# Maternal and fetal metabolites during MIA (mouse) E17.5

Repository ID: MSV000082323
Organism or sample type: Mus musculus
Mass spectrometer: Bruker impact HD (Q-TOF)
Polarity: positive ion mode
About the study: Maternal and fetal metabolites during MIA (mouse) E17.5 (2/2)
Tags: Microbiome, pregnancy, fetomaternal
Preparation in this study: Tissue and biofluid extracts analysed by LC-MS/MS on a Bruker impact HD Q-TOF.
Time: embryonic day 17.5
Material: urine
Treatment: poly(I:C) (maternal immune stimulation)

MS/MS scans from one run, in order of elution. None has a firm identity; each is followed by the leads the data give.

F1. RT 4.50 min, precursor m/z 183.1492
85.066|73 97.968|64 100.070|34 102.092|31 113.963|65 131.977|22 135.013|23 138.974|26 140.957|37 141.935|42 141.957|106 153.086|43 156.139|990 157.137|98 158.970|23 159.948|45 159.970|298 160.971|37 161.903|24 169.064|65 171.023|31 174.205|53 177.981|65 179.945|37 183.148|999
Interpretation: Likely formula C10H18N2O ([M+H]+, ion C10H19N2O+). A better scan would help confirm this. Estimated probability 0.86.
Fragment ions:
85.066: C5H9O+ loss of C5H10N2
156.139: C9H18NO+ loss of HCN
183.148: C10H19N2O+ precursor

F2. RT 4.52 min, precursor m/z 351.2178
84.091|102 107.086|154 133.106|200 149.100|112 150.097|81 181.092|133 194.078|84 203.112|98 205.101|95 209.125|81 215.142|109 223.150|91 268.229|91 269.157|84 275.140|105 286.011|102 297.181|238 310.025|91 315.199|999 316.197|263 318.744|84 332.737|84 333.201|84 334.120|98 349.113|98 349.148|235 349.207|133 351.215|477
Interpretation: The ion is C20H31O5+.

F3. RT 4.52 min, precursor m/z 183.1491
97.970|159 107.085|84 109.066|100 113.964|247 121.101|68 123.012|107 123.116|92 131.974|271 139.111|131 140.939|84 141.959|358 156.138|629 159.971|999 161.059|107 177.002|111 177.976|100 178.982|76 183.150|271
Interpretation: Likely formula C10H18N2O ([M+H]+, ion C10H19N2O+). Some main peaks are unassigned, so the spectrum may be mixed.

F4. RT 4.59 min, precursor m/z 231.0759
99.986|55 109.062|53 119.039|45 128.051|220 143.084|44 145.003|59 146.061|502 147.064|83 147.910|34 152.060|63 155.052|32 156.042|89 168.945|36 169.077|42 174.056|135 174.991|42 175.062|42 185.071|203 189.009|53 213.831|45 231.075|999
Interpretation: Likely formula C12H10N2O3 ([M+H]+, ion C12H11N2O3+). A better scan would help confirm this. Estimated probability 0.93.
Fragment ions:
146.061: C9H8NO+ loss of C3H3NO2
169.077: C11H9N2+ loss of CH2O3
174.056: C10H8NO2+ loss of C2H3NO
185.071: C11H9N2O+ loss of CH2O2
231.075: C12H11N2O3+ precursor
Candidates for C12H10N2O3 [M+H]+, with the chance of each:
2-(quinoline-2-carbonylamino)acetic acid, O=C(O)CNC(=O)c1ccc2ccccc2n1: 41%
2-(isoquinoline-1-carbonylamino)acetic acid, O=C(O)CNC(=O)c1nccc2ccccc12 (in silico): 7%
other: 52%

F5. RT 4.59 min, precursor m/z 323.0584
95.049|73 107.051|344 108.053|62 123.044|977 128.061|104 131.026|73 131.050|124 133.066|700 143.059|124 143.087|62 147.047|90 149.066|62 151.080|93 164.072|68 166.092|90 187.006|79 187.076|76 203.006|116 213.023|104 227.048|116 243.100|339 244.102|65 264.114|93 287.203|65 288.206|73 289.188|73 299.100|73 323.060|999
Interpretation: Ion formula probably C15H15O6S+. Estimated probability 0.60.
Fragment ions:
95.049: C6H7O+
123.044: C7H7O2+
131.050: C9H7O+ loss of C6H8O5S
187.006: C7H7O4S+ loss of C8H8O2
187.076: C12H11O2+ loss of C3H4O4S
213.023: C9H9O4S+ loss of C6H6O2
243.100: C15H15O3+ loss of SO3
323.060: C15H15O6S+ precursor
Candidates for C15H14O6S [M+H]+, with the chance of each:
O=S(=O)(O)Oc1ccc(C2COc3cc(O)ccc3C2)cc1: 18%
other: 82%

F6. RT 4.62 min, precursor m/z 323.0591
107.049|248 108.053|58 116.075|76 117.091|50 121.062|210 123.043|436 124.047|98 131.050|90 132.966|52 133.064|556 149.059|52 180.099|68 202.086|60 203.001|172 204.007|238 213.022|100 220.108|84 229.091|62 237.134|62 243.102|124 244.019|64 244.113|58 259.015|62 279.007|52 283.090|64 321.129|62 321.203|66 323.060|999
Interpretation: Likely formula C15H14O6S ([M+H]+, ion C15H15O6S+). Estimated probability 0.75.
Fragment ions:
107.049: C7H7O+
131.050: C9H7O+ loss of C6H8O5S
133.064: C9H9O+ loss of C6H6O5S
149.059: C9H9O2+ loss of C6H6O4S
203.001: C7H7O5S+ loss of C8H8O
213.022: C9H9O4S+ loss of C6H6O2
243.102: C15H15O3+ loss of SO3
323.060: C15H15O6S+ precursor
Candidates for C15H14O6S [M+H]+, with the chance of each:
O=S(=O)(O)Oc1ccc(C2COc3cc(O)ccc3C2)cc1: 19%
other: 81%

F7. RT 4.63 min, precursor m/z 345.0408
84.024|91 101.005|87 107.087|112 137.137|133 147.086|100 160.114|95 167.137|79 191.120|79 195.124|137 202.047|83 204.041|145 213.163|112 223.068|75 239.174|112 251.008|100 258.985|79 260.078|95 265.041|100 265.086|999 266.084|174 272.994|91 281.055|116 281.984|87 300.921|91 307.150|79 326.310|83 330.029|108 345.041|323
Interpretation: Ion formula probably C15H14NaO6S+. This ion alone may not settle the call.

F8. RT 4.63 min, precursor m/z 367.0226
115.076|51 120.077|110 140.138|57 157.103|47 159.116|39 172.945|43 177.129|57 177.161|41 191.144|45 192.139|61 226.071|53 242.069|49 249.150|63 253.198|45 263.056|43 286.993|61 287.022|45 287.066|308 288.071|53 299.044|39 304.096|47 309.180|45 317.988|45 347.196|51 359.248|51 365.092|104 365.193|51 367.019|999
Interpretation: Precursor loses SO3 to 287.066.

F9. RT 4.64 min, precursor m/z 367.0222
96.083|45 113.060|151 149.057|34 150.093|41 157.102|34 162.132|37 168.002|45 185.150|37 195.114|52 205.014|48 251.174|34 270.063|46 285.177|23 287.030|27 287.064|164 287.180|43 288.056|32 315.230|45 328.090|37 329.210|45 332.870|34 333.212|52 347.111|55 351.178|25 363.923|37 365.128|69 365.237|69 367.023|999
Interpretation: Precursor loses SO3 to 287.064.

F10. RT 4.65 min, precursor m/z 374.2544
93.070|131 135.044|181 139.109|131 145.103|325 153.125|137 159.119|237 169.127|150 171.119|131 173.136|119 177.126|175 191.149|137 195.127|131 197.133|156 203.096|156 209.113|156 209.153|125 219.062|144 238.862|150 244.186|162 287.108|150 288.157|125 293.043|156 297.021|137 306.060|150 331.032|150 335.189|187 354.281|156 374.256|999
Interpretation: Ion formula probably C19H36NO6+. A better scan would help confirm this.

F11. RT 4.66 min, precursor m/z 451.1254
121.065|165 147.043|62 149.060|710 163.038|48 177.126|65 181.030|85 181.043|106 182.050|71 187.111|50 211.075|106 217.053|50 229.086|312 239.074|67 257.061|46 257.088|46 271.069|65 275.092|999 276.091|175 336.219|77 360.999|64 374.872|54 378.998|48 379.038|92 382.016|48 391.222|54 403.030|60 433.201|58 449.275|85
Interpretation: Ion formula probably C21H23O11+. Estimated probability 0.66.
Fragment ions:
121.065: C8H9O+
147.043: C9H7O2+
149.060: C9H9O2+
187.111: C13H15O+
211.075: C14H11O2+
229.086: C14H13O3+
239.074: C8H15O8+
275.092: C15H15O5+ loss of C6H8O6

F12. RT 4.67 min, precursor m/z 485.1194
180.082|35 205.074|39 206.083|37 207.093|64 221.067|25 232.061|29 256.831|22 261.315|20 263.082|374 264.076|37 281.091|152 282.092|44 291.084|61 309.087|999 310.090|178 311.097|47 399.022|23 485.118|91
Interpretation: Likely formula C23H20N2O10 ([M+H]+, ion C23H21N2O10+). Estimated probability 0.73.
Fragment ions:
207.093: C14H11N2+
263.082: C16H11N2O2+
281.091: C16H13N2O3+
309.087: C17H13N2O4+ loss of C6H8O6
485.118: C23H21N2O10+ precursor
Candidates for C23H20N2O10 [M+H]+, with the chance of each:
O=C(OC1OC(C(=O)O)C(O)C(O)C1O)c1cc2c([nH]c3ccccc32)c(-c2ccc(CO)o2)n1 (in silico): 13%
O=C(O)c1cc2c3ccccc3n(C3OC(C(=O)O)C(O)C(O)C3O)c2c(-c2ccc(CO)o2)n1 (in silico): 3%
other: 84%

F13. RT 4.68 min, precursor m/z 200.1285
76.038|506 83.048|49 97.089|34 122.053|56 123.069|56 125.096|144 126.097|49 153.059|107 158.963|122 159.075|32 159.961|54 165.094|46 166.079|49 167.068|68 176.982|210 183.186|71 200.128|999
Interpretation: Likely formula C10H17NO3 ([M+H]+, ion C10H18NO3+). Estimated probability 0.76.
Fragment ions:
76.038: C2H6NO2+ loss of C8H12O
83.048: C5H7O+ loss of C5H11NO2
125.096: C8H13O+ loss of C2H5NO2
200.128: C10H18NO3+ precursor

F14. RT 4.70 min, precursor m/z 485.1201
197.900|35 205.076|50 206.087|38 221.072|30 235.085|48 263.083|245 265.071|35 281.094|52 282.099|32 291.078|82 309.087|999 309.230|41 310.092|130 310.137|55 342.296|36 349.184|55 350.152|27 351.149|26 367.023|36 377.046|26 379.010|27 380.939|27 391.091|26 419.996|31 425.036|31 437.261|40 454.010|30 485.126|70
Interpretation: Likely formula C23H20N2O10 ([M+H]+, ion C23H21N2O10+). A better scan would help confirm this. Estimated probability 0.71.
Fragment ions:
205.076: C14H9N2+
235.085: C15H11N2O+
263.083: C16H11N2O2+
291.078: C17H11N2O3+ loss of C6H10O7
309.087: C17H13N2O4+ loss of C6H8O6

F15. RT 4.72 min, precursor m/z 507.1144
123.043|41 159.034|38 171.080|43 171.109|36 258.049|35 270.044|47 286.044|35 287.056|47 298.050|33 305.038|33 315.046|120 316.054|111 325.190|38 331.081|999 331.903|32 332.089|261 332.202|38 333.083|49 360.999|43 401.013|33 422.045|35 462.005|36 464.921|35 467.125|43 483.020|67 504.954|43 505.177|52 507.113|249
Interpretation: Likely formula C23H22O13 ([M+H]+, ion C23H23O13+). Estimated probability 0.83.
Fragment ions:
123.043: C7H7O2+
171.080: C12H11O+
287.056: C15H11O6+
331.081: C17H15O7+ loss of C6H8O6
333.083: C13H17O10+ loss of C10H6O3
507.113: C23H23O13+ precursor

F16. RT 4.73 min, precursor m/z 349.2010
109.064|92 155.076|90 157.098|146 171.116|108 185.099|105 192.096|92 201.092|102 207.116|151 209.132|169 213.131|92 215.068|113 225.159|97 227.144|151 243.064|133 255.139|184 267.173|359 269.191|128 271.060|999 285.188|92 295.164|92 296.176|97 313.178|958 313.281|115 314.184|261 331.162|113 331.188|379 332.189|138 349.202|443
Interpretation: Likely formula C20H28O5 ([M+H]+, ion C20H29O5+).

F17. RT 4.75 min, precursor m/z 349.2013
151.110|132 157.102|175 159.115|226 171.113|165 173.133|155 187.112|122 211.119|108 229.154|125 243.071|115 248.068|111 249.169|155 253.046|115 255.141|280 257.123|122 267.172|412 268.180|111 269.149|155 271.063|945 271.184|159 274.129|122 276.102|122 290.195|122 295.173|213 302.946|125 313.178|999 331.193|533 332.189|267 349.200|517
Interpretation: Likely formula C20H28O5 ([M+H]+, ion C20H29O5+).

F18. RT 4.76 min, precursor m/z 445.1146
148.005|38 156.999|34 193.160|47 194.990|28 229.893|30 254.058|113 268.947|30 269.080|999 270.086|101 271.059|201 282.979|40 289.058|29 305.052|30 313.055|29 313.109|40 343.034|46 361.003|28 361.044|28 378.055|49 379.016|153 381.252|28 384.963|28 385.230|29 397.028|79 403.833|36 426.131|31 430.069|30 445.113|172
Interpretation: Likely formula C22H20O10 ([M+H]+, ion C22H21O10+). Estimated probability 0.81.
Fragment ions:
269.080: C16H13O4+ loss of C6H8O6
271.059: C15H11O5+ loss of C7H10O5
445.113: C22H21O10+ precursor
Candidates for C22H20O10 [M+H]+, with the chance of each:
COc1cc2oc(=O)cc(-c3ccccc3)c2cc1OC1OC(C(=O)O)C(O)C(O)C1O: 9%
COc1cc2c(=O)c(-c3ccccc3)coc2cc1OC1OC(C(=O)O)C(O)C(O)C1O: 7%
COc1ccc2c(=O)c(-c3ccccc3)coc2c1OC1OC(C(=O)O)C(O)C(O)C1O: 6%
other: 78%

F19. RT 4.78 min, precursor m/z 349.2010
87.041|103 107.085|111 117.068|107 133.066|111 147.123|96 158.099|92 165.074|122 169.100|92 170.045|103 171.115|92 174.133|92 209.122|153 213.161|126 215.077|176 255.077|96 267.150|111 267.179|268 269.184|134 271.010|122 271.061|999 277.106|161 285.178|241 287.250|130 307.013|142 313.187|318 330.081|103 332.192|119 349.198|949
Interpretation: Ion formula probably C20H29O5+. Some main peaks are unassigned, so the spectrum may be mixed.
